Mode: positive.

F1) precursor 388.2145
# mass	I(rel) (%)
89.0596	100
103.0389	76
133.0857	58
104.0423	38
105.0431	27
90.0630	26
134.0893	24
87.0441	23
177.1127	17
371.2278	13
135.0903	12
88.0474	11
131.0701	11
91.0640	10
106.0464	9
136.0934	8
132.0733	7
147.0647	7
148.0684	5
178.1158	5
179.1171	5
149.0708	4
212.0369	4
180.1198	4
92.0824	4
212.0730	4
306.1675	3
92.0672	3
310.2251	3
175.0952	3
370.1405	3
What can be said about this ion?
Best ion formula, uncertain: C19H34NO5S+. Observed at 9.1 min.
Fragment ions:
m/z 147.0647 C6H11O4+
m/z 131.0701 C6H11O3+
m/z 103.0389 C4H7O3+
m/z 87.0441 C4H7O2+

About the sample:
Sample origin: Homo sapiens
Material: urine
Method: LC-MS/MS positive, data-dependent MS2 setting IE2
Treatment: nonsmokers
Dataset: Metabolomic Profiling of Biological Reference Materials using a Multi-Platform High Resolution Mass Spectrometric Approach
Tags: Metabolomics, Biofluid
Accession: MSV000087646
